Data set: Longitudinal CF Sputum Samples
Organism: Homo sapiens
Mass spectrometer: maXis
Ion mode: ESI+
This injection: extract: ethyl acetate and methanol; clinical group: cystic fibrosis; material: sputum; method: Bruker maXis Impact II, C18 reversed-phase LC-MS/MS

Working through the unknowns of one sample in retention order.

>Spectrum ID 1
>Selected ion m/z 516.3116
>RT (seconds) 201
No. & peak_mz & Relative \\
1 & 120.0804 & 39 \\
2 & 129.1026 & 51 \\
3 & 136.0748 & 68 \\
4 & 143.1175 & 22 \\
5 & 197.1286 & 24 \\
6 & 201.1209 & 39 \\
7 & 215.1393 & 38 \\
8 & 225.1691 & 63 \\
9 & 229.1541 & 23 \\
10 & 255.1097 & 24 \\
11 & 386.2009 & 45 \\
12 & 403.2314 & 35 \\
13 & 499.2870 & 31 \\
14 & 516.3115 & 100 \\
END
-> Best ion formula, uncertain: C22H42N7O7+. Another ion of the same compound would help confirm this.
Fragment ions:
- 516.3115: precursor
- 499.2870: C22H39N6O7+ (loss of NH3)
- 386.2009: C16H28N5O6+
- 229.1541: C11H21N2O3+
- 225.1691: C9H19N7+•
- 215.1393: C10H19N2O3+
- 197.1286: C10H17N2O2+
- 143.1175: C7H15N2O+
- 136.0748: C8H10NO+
- 129.1026: C6H13N2O+
- 120.0804: C8H10N+

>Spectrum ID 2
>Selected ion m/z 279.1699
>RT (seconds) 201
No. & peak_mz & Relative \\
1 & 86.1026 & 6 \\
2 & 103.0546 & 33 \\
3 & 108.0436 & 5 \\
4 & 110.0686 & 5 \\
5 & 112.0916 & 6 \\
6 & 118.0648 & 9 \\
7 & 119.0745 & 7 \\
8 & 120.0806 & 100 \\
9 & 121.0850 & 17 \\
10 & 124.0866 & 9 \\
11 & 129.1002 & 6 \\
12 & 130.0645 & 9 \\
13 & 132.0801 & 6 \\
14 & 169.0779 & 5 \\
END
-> Ion C15H23N2O3+, likely [M+H]+ of C15H22N2O3; structure open.
Fragment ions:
- 132.0801: C9H10N+
- 130.0645: C9H8N+
- 120.0806: C8H10N+
- 118.0648: C8H8N+
- 108.0436: C6H6NO+
- 103.0546: C8H7+

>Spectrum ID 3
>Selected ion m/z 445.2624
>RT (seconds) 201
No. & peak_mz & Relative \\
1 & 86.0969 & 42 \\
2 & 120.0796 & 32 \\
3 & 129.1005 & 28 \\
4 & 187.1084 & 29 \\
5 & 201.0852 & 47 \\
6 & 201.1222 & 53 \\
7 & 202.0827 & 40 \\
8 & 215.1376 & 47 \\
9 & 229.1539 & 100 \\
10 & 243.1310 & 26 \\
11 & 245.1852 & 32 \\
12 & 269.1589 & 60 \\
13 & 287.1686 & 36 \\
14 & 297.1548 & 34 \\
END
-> Best ion formula, uncertain: C20H37N4O7+. A better scan would help confirm this.
Fragment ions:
- 297.1548: C13H21N4O4+
- 245.1852: C12H25N2O3+
- 229.1539: C11H21N2O3+
- 215.1376: C10H19N2O3+
- 201.1222: C9H17N2O3+
- 120.0796: C8H10N+
- 86.0969: C5H12N+

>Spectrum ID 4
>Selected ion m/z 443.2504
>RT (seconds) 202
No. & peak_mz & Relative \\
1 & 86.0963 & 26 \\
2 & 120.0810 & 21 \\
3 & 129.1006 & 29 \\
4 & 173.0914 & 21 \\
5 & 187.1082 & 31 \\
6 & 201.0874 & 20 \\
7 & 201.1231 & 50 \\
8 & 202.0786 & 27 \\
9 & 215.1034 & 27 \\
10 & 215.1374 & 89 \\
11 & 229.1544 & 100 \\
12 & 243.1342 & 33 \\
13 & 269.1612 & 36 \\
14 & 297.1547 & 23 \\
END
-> Small ions: 173.0914 C7H13N2O3+, 120.0810 C8H10N+, 86.0963 C5H12N+. Possible markers: 120.0810 (phenylalanine immonium).

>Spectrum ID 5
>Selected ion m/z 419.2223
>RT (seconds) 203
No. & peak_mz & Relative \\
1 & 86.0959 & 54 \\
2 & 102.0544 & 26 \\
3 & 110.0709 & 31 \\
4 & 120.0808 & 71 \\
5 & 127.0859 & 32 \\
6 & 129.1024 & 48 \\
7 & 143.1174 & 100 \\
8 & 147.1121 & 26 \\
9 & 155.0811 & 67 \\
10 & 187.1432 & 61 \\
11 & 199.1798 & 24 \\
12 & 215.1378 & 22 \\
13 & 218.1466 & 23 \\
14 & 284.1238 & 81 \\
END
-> Small ions: 155.0811 C7H11N2O2+, 147.1121 C6H15N2O2+, 143.1174 C7H15N2O+, 129.1024 C6H13N2O+, 120.0808 C8H10N+, 110.0709 C5H8N3+, 102.0544 C4H8NO2+, 86.0959 C5H12N+. Possible markers: 120.0808 (phenylalanine immonium), 110.0709 (histidine immonium), 86.0959 (leucine or isoleucine immonium).

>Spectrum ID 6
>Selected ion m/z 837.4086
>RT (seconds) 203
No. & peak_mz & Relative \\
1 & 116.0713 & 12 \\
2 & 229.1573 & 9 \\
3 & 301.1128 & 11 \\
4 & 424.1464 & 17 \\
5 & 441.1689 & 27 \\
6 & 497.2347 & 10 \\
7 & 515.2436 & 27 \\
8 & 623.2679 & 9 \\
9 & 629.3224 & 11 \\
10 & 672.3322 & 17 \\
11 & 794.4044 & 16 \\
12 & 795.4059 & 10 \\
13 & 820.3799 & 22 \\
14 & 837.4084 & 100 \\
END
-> Mass differences fit NH3 to 820.3799, HNCO to 794.4044.

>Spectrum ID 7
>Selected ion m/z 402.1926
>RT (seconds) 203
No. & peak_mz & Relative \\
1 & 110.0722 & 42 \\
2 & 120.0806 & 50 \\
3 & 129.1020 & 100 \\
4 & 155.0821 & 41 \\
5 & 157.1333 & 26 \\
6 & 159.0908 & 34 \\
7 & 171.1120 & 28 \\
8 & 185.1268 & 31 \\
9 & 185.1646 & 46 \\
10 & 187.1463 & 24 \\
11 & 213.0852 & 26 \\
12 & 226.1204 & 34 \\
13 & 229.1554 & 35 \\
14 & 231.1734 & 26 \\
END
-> Small ions: 159.0908 C10H11N2+, 157.1333 C8H17N2O+, 129.1020 C6H13N2O+, 120.0806 C8H10N+. Possible markers: 159.0908 (tryptophan immonium), 120.0806 (phenylalanine immonium).

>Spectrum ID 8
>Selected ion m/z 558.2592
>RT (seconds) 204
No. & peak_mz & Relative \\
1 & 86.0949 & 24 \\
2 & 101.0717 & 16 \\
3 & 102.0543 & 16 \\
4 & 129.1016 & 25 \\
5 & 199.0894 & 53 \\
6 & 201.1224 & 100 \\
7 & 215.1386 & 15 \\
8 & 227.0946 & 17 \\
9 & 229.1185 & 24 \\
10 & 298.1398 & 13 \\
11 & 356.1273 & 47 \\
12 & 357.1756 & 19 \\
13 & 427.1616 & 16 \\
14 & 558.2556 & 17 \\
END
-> Small ions: 129.1016 C6H13N2O+, 102.0543 C4H8NO2+.

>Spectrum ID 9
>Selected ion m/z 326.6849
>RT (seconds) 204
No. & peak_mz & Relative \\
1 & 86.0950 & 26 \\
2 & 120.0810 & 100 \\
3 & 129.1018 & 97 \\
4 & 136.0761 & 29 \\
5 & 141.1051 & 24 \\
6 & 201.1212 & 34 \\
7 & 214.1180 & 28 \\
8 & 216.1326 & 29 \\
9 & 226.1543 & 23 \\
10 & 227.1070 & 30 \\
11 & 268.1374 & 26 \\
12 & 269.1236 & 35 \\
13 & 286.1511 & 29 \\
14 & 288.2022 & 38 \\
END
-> Small ions: 120.0810 C8H10N+. Possible markers: 120.0810 (phenylalanine immonium).

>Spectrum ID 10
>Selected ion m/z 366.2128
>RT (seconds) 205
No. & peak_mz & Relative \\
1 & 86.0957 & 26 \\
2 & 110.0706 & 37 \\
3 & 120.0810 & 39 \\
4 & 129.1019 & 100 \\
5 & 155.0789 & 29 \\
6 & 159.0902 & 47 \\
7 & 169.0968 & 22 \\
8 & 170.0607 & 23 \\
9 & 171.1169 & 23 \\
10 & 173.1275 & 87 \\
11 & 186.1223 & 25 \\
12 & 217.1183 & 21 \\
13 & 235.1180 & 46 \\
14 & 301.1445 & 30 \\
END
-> Small ions: 169.0968 C8H13N2O2+, 129.1019 C6H13N2O+, 120.0810 C8H10N+, 110.0706 C5H8N3+, 86.0957 C5H12N+. Possible markers: 120.0810 (phenylalanine immonium), 110.0706 (histidine immonium), 86.0957 (leucine or isoleucine immonium).

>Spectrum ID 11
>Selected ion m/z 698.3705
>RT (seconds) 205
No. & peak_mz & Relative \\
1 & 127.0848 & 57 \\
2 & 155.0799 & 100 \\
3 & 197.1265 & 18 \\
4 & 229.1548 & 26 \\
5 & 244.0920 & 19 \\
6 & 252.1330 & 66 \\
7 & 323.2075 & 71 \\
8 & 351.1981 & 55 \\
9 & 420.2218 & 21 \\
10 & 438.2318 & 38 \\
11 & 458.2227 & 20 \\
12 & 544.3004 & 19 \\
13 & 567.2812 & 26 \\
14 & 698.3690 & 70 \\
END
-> Ion C31H52N7O11+, likely [M+H]+ of C31H51N7O11; structure open.
Fragment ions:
- 698.3690: precursor
- 567.2812: C30H39N4O7+
- 544.3004: C29H42N3O7+
- 458.2227: C19H32N5O8+
- 351.1981: C12H27N6O6+
- 323.2075: C16H27N4O3+
- 252.1330: C12H18N3O3+
- 244.0920: C9H14N3O5+
- 229.1548: C11H21N2O3+
- 197.1265: C8H15N5O+•
- 155.0799: C5H9N5O+•

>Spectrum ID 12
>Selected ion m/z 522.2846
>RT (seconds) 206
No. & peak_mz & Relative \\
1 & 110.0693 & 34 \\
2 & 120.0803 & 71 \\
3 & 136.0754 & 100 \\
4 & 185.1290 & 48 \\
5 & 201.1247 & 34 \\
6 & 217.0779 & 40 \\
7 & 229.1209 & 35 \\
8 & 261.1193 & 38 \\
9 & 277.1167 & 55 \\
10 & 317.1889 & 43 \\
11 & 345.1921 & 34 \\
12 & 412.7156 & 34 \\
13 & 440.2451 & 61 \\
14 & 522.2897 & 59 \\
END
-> Small ions: 136.0754 C8H10NO+, 120.0803 C8H10N+. Possible markers: 136.0754 (tyrosine immonium), 120.0803 (phenylalanine immonium).

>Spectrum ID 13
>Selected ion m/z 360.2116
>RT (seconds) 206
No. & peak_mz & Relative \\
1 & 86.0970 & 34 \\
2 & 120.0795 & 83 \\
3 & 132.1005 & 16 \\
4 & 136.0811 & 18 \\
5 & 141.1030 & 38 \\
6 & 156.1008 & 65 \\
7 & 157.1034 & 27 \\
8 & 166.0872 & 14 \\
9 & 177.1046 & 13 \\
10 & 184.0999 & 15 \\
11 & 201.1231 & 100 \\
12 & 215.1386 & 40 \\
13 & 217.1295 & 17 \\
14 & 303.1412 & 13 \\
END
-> Best ion formula, uncertain: C16H30N3O6+.
Fragment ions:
- 303.1412: C12H21N3O6+•
- 215.1386: C10H19N2O3+
- 201.1231: C9H17N2O3+
- 184.0999: C12H12N2+•
- 156.1008: C8H14NO2+
- 132.1005: C6H14NO2+
- 120.0795: C8H10N+
- 86.0970: C5H12N+
Possible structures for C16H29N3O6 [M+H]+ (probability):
- Asp-Leu-Leu, CC(C)CC(NC(=O)C(CC(C)C)NC(=O)C(N)CC(=O)O)C(=O)O 0.14
- Asp-Ile-Leu, CCC(C)C(NC(=O)C(N)CC(=O)O)C(=O)NC(CC(C)C)C(=O)O 0.10
- Leu-Asp-Leu, CC(C)CC(N)C(=O)NC(CC(=O)O)C(=O)NC(CC(C)C)C(=O)O 0.06
- Asp-Leu-Ile, CCC(C)C(NC(=O)C(CC(C)C)NC(=O)C(N)CC(=O)O)C(=O)O 0.05
- Asp-Ile-Ile, CCC(C)C(NC(=O)C(NC(=O)C(N)CC(=O)O)C(C)CC)C(=O)O 0.05
- not listed 0.60

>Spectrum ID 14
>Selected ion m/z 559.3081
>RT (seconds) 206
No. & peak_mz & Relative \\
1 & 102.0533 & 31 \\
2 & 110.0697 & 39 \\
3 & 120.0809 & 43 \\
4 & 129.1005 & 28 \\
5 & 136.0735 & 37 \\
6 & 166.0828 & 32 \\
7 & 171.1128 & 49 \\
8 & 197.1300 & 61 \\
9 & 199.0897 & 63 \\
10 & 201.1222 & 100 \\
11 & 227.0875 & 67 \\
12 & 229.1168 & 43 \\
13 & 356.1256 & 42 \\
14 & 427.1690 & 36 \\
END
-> Best ion formula, uncertain: C24H43N6O9+. A better scan would help confirm this.
Fragment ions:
- 427.1690: C19H27N2O9+
- 229.1168: C10H17N2O4+
- 201.1222: C9H17N2O3+
- 171.1128: C8H15N2O2+
- 120.0809: C8H10N+

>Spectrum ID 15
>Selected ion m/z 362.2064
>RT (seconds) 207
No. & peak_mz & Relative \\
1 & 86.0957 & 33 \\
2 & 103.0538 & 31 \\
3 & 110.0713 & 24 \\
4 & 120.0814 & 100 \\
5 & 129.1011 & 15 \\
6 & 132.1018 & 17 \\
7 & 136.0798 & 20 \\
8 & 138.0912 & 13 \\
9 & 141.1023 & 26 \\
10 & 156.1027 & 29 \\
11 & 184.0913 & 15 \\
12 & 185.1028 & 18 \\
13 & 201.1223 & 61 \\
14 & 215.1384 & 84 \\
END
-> Best ion formula, uncertain: C19H28N3O4+.
Fragment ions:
- 215.1384: C10H19N2O3+
- 201.1223: C9H17N2O3+
- 141.1023: C7H13N2O+
- 138.0912: C8H12NO+
- 132.1018: C6H14NO2+
- 129.1011: C6H13N2O+
- 120.0814: C8H10N+
- 110.0713: C5H8N3+
- 103.0538: C8H7+
- 86.0957: C5H12N+
Possible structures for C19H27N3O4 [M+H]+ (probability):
- Phe-Pro-Val, CC(C)C(NC(=O)C1CCCN1C(=O)C(N)Cc1ccccc1)C(=O)O 0.10
- not listed 0.90
